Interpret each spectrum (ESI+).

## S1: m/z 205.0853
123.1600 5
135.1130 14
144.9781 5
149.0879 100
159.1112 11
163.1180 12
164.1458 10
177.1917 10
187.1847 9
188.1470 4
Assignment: Composition C12H13O3+; not identified further. This scan alone may not settle the call. Some main peaks are unassigned, so the spectrum may be mixed. It comes off at 52.6 min.

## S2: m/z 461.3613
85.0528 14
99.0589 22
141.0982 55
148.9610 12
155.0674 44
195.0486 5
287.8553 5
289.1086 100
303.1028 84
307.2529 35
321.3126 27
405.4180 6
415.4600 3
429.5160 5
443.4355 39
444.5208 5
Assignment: Composition C29H49O4+; not identified further. This scan alone may not settle the call. Some main peaks are unassigned, so the spectrum may be mixed. It comes off at 52.7 min.

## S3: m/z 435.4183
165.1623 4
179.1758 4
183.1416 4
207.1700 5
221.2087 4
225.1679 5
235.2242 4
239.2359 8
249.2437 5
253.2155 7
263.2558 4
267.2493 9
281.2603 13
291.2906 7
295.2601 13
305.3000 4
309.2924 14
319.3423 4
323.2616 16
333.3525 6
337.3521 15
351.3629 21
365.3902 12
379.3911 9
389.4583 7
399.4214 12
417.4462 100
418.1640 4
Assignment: Composition C29H55O2+; not identified further. This scan alone may not settle the call. Some main peaks are unassigned, so the spectrum may be mixed. It comes off at 53.7 min.

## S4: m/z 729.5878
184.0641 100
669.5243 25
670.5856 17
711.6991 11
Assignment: Tentative composition C41H82N2O6P+. It comes off at 53.1 min.
Peak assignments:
- 669.5243 = C39H74O6P+ (C2H8N2 lost)
- 670.5856 = C40H81NO4P+ (CHNO2 lost)

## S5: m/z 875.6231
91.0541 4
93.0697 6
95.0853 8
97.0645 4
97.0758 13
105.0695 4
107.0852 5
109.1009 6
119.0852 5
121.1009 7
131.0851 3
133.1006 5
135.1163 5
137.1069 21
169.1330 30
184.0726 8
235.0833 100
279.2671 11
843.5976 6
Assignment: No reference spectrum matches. No confident formula. Fragments with one fitting formula: 137.1069 C8H13N2+, 121.1009 C9H13+, 119.0852 C9H11+, 109.1009 C8H13+, 107.0852 C8H11+, 97.0758 C5H9N2+, 95.0853 C7H11+, 93.0697 C7H9+. It comes off at 53.1 min.

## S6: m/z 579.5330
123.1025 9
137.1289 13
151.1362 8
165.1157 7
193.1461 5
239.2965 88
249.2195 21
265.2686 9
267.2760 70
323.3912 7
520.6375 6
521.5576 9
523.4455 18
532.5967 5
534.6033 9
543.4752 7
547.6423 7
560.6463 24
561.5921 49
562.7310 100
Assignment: Composition C37H71O4+; not identified further. This scan alone may not settle the call. It comes off at 53.7 min.

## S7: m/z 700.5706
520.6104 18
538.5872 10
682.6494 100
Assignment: Tentative composition C40H78NO8+. Some main peaks are unassigned, so the spectrum may be mixed. It comes off at 53.7 min.

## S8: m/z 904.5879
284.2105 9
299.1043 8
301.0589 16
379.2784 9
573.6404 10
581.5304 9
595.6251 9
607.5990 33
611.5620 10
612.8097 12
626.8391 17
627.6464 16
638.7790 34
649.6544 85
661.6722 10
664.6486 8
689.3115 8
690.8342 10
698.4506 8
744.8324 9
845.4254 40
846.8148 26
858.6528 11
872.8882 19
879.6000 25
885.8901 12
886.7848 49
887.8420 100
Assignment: Tentative composition C47H87NO13P+. Some main peaks are unassigned, so the spectrum may be mixed. It comes off at 51.7 min.

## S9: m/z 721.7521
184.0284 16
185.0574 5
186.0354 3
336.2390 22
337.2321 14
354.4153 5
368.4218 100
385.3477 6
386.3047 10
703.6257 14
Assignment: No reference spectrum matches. Tentative formulas, best first: C47H97N2O2+ (score 0.23, explains 40%). It comes off at 53.1 min.

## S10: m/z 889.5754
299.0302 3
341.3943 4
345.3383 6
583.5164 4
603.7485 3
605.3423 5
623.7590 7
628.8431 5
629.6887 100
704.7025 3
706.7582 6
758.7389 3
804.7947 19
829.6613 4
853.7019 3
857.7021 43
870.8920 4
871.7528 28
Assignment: Tentative composition C47H86O13P+. This scan alone may not settle the call. Some main peaks are unassigned, so the spectrum may be mixed. It comes off at 53.0 min.

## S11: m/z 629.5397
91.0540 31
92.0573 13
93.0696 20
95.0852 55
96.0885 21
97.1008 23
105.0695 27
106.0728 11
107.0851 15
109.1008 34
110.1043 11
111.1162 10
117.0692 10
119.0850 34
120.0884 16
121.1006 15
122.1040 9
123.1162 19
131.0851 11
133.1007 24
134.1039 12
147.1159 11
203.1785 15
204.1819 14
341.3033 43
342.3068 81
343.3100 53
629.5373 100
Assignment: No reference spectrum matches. No confident formula. Fragments with one fitting formula: 147.1159 C11H15+, 133.1007 C10H13+, 131.0851 C10H11+, 123.1162 C9H15+, 121.1006 C9H13+, 119.0850 C9H11+, 117.0692 C9H9+, 111.1162 C8H15+, 109.1008 C8H13+, 107.0851 C8H11+, 105.0695 C8H9+, 97.1008 C7H13+, 95.0852 C7H11+, 93.0696 C7H9+, 91.0540 C7H7+. Possible markers: 91.0540 (benzyl or tropylium). It comes off at 51.8 min.

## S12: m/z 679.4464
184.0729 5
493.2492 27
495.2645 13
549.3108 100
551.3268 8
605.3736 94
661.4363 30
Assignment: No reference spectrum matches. Tentative formulas, best first: C42H64O5P+ (score 0.25, explains 100%). Mass differences fit H2O to 661.4363. It comes off at 51.7 min.

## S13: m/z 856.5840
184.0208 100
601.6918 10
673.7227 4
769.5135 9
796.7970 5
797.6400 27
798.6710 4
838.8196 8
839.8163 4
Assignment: Tentative composition C50H83NO8P+. It comes off at 53.7 min.

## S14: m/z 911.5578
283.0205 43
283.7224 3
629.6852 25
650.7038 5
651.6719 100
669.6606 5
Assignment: Tentative composition C47H85NaO13P+. This scan alone may not settle the call. Some main peaks are unassigned, so the spectrum may be mixed. It comes off at 53.0 min.

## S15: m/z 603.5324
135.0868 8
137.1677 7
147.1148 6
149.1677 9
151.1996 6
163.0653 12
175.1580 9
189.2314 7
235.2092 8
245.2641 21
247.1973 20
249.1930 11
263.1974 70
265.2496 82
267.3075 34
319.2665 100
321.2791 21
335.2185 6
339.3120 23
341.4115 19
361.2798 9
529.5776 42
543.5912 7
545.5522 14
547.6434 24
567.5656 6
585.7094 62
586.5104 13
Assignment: Tentative composition C39H71O4+. It comes off at 52.2 min.

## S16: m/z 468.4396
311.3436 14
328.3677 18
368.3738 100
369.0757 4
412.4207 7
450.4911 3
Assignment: Composition C29H58NO3+; not identified further. This scan alone may not settle the call. Some main peaks are unassigned, so the spectrum may be mixed. It comes off at 52.8 min.

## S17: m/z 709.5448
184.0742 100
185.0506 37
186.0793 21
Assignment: Probably PC 29:0, C37H74NO8P, as [M+NH4]+. This scan alone may not settle the call. It comes off at 53.1 min.
Peak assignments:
- 184.0742 = C12H10NO+

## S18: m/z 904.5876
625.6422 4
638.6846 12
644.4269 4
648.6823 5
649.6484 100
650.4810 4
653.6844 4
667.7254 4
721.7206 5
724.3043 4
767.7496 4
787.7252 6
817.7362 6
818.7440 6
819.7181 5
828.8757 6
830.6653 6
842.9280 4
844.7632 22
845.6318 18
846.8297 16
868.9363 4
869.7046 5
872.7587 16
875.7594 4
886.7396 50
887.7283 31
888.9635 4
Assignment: A weak lead: PI 38:4, C47H83O13P, [M+NH4]+. Some main peaks are unassigned, so the spectrum may be mixed. It comes off at 52.8 min.

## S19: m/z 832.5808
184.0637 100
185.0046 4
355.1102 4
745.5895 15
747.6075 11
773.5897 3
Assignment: Tentative composition C48H83NO8P+. This scan alone may not settle the call. It comes off at 52.8 min.
Peak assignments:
- 745.5895 = C46H82O5P+ (C2HNO3 lost)

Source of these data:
Sample origin: Homo sapiens
MS platform: LTQ Orbitrap Velos
Time: 0 h
Treatment: mock infection (control)
Method: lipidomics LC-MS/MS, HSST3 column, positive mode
Material: primary lung fibroblasts
Data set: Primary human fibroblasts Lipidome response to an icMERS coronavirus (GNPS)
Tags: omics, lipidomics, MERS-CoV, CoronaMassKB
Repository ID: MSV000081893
